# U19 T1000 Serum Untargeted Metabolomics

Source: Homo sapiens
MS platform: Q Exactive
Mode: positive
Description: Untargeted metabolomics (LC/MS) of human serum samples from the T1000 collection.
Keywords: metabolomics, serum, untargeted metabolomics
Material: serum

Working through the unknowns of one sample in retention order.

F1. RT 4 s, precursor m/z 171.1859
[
(72.0812 9) C4H10N+
(86.0966 4) C5H12N+
(89.9400 5)
(100.1122 100) C6H14N+
(101.1156 6)
(128.1437 5) C8H18N+
(130.9668 16)
(142.1469 13)
(148.9773 18)
(171.1859 8) precursor
]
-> C10H23N2+; most likely C10H22N2 as [M+H]+. No structure assigned. (p = 0.88).
Chance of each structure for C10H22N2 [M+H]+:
- 17% N,N,N',N'-tetraethylethene-1,2-diamine, CCN(C=CN(CC)CC)CC
- 83% something else

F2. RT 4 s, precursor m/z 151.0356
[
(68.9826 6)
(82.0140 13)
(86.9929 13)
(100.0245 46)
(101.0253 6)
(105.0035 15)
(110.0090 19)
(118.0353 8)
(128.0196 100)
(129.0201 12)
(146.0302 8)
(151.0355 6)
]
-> Probably not a sample metabolite as such: magnesium adduct ion, MgC5H7N2O2+. (p = 0.79)

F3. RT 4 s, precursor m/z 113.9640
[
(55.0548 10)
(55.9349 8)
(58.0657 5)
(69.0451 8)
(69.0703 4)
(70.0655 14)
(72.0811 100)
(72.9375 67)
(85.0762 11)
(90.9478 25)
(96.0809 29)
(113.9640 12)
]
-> Probably not a sample metabolite as such: iron adduct ion, FeC2H4NO+. A better scan would help confirm this. (p = 0.95)

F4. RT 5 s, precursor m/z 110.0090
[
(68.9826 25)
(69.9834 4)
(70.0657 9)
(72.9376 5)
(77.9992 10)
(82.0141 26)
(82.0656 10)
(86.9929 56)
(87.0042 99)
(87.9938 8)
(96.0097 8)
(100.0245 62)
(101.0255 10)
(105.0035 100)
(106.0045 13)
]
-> Probably not a sample metabolite as such: magnesium adduct ion, MgC3H4NO2+. (p = 0.96)

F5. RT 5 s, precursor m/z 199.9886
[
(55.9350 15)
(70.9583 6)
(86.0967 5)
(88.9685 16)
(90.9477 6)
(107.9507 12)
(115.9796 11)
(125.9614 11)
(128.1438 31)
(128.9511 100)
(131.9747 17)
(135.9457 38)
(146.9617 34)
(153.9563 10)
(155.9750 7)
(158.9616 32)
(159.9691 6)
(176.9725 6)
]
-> Likely inorganic or metal-containing ion. (p = 0.80)

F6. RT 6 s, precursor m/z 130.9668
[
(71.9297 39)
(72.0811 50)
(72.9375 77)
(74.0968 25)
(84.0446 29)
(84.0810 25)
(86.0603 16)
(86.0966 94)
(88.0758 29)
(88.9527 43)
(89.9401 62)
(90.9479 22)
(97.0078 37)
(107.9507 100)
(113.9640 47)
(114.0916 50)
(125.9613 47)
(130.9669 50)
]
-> Probably not a sample metabolite as such: iron adduct ion, FeC2H5NO2+. (p = 0.97)

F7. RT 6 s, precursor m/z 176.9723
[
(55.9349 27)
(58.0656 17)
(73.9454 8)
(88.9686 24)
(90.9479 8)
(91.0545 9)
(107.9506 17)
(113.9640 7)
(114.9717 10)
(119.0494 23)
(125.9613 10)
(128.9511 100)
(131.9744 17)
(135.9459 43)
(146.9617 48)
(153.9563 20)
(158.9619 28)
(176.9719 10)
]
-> Likely inorganic or metal-containing ion. (p = 0.80)

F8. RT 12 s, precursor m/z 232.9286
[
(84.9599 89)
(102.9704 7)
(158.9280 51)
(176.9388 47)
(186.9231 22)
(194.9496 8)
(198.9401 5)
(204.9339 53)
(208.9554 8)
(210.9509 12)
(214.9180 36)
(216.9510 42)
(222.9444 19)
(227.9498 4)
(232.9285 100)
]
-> Likely inorganic or metal-containing ion. (p = 0.80)

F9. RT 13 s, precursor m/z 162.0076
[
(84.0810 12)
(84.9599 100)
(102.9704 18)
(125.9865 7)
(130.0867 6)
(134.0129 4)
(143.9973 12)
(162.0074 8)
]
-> Likely inorganic or metal-containing ion. (p = 0.80)

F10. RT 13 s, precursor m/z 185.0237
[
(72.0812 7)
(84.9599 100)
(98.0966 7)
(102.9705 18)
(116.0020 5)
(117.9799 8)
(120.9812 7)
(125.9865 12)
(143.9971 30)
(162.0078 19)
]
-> Probably not a sample metabolite as such: calcium adduct ion, CaC5H9N2O3+. (p = 0.53)

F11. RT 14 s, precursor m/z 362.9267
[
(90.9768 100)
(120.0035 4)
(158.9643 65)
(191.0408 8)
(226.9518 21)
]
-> Likely inorganic or metal-containing ion. (p = 0.80)

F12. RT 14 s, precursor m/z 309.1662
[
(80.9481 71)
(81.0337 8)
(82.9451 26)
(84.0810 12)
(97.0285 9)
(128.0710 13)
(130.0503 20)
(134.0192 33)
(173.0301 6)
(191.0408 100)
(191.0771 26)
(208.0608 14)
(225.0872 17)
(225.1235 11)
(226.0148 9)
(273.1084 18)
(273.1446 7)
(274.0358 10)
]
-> Best ion formula, uncertain: C12H25N2O7+. This spectrum alone may not be enough to confirm it.

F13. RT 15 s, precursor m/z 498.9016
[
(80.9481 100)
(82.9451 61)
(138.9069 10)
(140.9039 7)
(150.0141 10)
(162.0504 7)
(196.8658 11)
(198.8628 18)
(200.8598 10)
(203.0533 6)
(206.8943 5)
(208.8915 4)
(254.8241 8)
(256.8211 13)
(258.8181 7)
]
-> Likely inorganic or metal-containing ion. (p = 0.80)

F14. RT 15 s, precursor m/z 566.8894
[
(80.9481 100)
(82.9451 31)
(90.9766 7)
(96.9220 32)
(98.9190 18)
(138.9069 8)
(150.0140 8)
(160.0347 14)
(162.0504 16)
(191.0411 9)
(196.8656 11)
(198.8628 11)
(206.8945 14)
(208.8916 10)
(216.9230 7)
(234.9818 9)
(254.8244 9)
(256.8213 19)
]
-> Likely inorganic or metal-containing ion. (p = 0.80)

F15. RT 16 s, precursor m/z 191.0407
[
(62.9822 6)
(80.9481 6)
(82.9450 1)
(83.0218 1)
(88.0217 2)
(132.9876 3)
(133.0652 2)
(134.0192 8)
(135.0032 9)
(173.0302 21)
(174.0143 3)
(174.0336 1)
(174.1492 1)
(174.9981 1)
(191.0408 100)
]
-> Losses from the precursor: NH3 to 174.0143, H2O to 173.0302.

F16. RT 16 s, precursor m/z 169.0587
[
(96.0683 12)
(97.0762 5)
(109.0763 30)
(124.0373 5) C4H7NNaO2+
(124.0873 100)
(126.1029 8)
(151.0481 93) C5H8N2NaO2+
(152.0321 37) C5H7NNaO3+
(152.0514 6)
(169.0587 10) precursor
]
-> Composition C5H10N2NaO3+; not identified further. Likely class: Carboxylic acids and derivatives. (p = 1.00)

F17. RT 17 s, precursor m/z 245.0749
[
(80.9481 5)
(82.9451 2)
(90.0550 1) C3H8NO2+
(114.0665 3)
(118.0865 5) C5H12NO2+
(120.0035 3)
(125.0324 3) C3H6N2NaO2+
(132.0771 4)
(134.0192 1)
(135.0032 2) C2H3N2O5+
(143.0266 1)
(143.0323 3) C4H8NaO4+
(177.0250 1)
(202.1015 2)
(203.0532 15) C6H12NaO6+
(204.0564 3)
(229.0322 5)
(245.0748 100) precursor
]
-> Best ion formula, uncertain: C7H14N2NaO6+. (p = 0.70).
Chance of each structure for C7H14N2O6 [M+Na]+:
- 33% NC(=O)NC1OC(CO)C(O)C(O)C1O
- 67% something else

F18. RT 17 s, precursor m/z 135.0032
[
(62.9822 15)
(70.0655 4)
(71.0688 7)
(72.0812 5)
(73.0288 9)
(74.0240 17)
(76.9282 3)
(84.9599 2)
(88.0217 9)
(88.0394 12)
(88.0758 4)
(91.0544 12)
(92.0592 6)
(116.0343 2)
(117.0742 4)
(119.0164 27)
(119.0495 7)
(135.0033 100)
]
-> Unassigned.

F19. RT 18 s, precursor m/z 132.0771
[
(70.0655 18)
(74.0240 5) C2H4NO2+
(86.0602 9)
(86.0966 34)
(87.0555 6) C3H7N2O+
(90.0551 100) C3H8NO2+
(116.0709 11)
(132.0772 67) precursor
]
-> [M+H]+ of C4H9N3O2, probably Creatine, CN(CC(=O)O)C(=N)N. Likely class: Carboxylic acids and derivatives. (p = 0.89).
Chance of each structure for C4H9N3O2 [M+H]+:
- 89% Creatine, CN(CC(=O)O)C(=N)N
- 11% something else

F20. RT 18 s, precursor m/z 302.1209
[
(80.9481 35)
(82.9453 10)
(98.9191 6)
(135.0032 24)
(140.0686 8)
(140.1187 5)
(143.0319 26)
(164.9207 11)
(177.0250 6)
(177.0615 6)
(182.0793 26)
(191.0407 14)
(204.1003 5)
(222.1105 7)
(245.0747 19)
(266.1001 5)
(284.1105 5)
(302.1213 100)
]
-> Composition C11H21NNaO7+; not identified further.

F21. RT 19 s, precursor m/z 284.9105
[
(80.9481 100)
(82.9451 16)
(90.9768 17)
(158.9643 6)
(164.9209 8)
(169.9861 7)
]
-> Likely inorganic or metal-containing ion. (p = 0.80)

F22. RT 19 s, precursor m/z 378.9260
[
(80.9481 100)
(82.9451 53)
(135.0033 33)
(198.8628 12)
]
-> Likely inorganic or metal-containing ion. (p = 0.80)

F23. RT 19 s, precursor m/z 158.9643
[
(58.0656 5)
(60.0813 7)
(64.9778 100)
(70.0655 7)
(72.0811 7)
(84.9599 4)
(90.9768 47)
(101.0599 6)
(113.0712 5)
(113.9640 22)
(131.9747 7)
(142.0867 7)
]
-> Likely inorganic or metal-containing ion. A better scan would help confirm this. (p = 0.78)

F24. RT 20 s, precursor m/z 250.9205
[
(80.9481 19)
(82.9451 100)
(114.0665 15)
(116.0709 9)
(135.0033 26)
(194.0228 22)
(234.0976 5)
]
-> No confident match or formula.

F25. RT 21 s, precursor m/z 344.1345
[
(80.9481 37)
(82.9451 30)
(97.0287 14) C5H5O2+
(123.0443 15) C7H7O2+
(127.0394 12) C6H7O3+
(136.0762 27) C8H10NO+
(148.0760 29) C9H10NO+
(164.9209 35)
(165.0550 41) C9H9O3+
(176.0663 21)
(182.0817 34) C9H12NO3+
(194.0819 12) C10H12NO3+
(226.0454 100)
(280.1183 44) C14H18NO5+
(308.1133 69) C15H18NO6+
(309.1168 15)
(326.1238 96) C15H20NO7+
(327.1273 20)
]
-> Composition C15H22NO8+; not identified further. Likely class: Carboxylic acids and derivatives. (p = 0.99)
